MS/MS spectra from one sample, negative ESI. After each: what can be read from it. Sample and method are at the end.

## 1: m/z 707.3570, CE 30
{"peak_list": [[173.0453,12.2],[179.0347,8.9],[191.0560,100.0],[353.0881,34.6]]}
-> Small ions: 173.0453 C7H9O5-. The spectrum may be mixed. Elutes at 185 s.

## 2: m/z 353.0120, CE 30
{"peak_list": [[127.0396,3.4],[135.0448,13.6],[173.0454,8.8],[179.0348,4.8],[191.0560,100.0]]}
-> Ranked ion formulas (unconfirmed): C10H13N2O8S2-, score 0.33. The spectrum may be mixed. Elutes at 196 s.

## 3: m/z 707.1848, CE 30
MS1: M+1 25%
{"peak_list": [[191.0558,92.4,"C7H11O6-"],[486.0398,21.9],[533.1276,47.1,"C25H25O13- loss of C7H10O5"],[707.1788,100.0,"C32H35O18- (precursor)"]]}
-> Ion formula probably C32H35O18-. A better scan would help confirm this. Elutes at 144 s.
Candidates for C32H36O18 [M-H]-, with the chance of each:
- O=C(OC1CC(O)(C(=O)O)CC(O)C1O)C1C(C(=O)OC2CC(O)(C(=O)O)CC(O)C2O)C(c2ccc(O)c(O)c2)C1c1ccc(O)c(O)c1, p=0.31
- something else, p=0.69

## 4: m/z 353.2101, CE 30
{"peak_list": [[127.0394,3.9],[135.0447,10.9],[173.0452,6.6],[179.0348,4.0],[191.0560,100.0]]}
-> Ranked ion formulas (unconfirmed): C16H34O6P-, score 0.85. If right, neutral C16H35O6P, [M-H]-. The spectrum may be mixed. Elutes at 181 s.

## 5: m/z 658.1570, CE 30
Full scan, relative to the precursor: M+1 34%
{"peak_list": [[143.0462,15.1,"C5H7N2O3-"],[191.0546,84.8],[192.9949,67.6],[272.0915,23.7],[385.0598,100.0,"C16H17O9S-"]]}
-> Ion formula probably C26H32N3O15S-. Elutes at 175 s.

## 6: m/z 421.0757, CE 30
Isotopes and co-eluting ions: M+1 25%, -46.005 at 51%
{"peak_list": [[135.0455,35.2,"C8H7O2-"],[191.0544,43.7],[201.0166,76.3,"C9H6NaO4-"],[375.0696,100.0,"C16H16NaO9- loss of CH2O2"]]}
-> Ion formula probably C17H18NaO11-. Another ion of the same compound would help confirm this. Elutes at 172 s.

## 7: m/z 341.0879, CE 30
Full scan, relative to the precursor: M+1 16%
{"peak_list": [[134.0367,3.8],[135.0446,100.0,"C8H7O2-"],[135.1199,3.4],[179.0358,25.1]]}
-> [M-H]- of C15H18O9; probably Caffeic acid 3-glucoside, O=C(O)C=Cc1ccc(O)c(OC2OC(CO)C(O)C(O)C2O)c1 or a near isomer. Likely class: Organooxygen compounds. Elutes at 177 s.
Candidates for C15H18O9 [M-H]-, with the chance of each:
- Glucocaffeic acid, O=C(O)C=Cc1ccc(OC2OC(CO)C(O)C(O)C2O)c(O)c1, p=0.10
- Caffeic acid hexoside, O=C(C=Cc1ccc(O)c(O)c1)OC1OC(CO)C(O)C(O)C1O, p=0.10
- Caffeic acid 3-glucoside, O=C(O)C=Cc1ccc(O)c(OC2OC(CO)C(O)C(O)C2O)c1, p=0.06
- something else, p=0.74

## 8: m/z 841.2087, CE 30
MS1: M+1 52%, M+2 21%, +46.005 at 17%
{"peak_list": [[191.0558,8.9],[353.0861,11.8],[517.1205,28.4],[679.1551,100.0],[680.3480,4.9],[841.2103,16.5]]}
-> Ion formula probably C36H41O23-. A better scan would help confirm this. Elutes at 204 s.

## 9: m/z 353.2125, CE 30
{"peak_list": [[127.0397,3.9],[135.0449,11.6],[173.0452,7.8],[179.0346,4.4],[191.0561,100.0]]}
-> Ion formula probably C23H29O3-. Another ion of the same compound would help confirm this. Some main peaks are unassigned, so the spectrum may be mixed. The spectrum may be mixed. Elutes at 200 s.

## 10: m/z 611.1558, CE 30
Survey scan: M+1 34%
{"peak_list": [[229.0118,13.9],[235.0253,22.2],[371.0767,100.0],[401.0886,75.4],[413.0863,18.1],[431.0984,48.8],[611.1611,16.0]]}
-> Ranked ion formulas (unconfirmed): C27H32O14P-, score 0.63. If right, neutral C27H33O14P, [M-H]-. If C27H32O14P-: fragment formulas: 431.0984 C21H19O10-, 401.0886 C20H17O9-, 371.0767 C19H15O8-, 235.0253 C11H7O6-, 229.0118 C5H10O8P-. Elutes at 202 s.

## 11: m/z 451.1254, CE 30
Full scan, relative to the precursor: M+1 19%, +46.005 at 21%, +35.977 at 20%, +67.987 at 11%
{"peak_list": [[125.0249,25.1,"C6H5O3-"],[191.0565,56.8,"C7H11O6-"],[203.0715,38.3,"C12H11O3-"],[205.0497,42.2,"C11H9O4-"],[245.0811,57.7,"C14H13O4-"],[289.0732,100.0]]}
-> The ion is C21H23O11-. Likely class: Flavonoids. Elutes at 208 s.

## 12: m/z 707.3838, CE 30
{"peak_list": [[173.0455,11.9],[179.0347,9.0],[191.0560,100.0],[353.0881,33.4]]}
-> Ranked ion formulas (unconfirmed): C41H55O10-, score 0.16. The spectrum may be mixed. Elutes at 184 s.

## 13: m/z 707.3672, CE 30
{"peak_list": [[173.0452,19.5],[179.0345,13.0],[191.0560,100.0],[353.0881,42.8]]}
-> Ranked ion formulas (unconfirmed): C38H51N4O9-, score 0.10. The spectrum may be mixed. Elutes at 197 s.

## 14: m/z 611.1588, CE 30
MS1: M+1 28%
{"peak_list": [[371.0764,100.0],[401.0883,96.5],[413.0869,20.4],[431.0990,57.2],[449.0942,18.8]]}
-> Ranked ion formulas (unconfirmed): C22H31N2O18-, score 0.56. If right, neutral C22H32N2O18, [M-H]-. If C22H31N2O18-: main product ions: 449.0942 C17H21O14-, 413.0869 C21H17O9-, 371.0764 C19H15O8-. Elutes at 199 s.

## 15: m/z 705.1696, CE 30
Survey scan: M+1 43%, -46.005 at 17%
{"peak_list": [[109.0304,11.3],[123.0434,10.7],[133.0293,14.3,"C8H5O2-"],[173.0461,68.5,"C7H9O5-"],[177.0194,55.5,"C9H5O4-"],[179.0334,16.5],[191.0559,68.9,"C7H11O6-"],[215.0565,63.9,"C9H11O6-"],[351.0736,100.0],[353.0888,21.8]]}
-> The ion is C32H33O18-. Likely class: Organooxygen compounds. Elutes at 181 s.

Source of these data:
Species: Ipomoea batatas
Acquired on: Shimadzu LCMS-9030
Preparation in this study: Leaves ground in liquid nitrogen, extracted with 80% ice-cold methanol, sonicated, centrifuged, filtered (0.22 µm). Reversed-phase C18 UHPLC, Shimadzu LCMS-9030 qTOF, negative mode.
This injection: material: leaves; method: reversed-phase C18, negative mode, Shimadzu LCMS-9030 qTOF; strain: Bellevue; extract: 80% methanol; sample source: leaves Biological Replication
Title: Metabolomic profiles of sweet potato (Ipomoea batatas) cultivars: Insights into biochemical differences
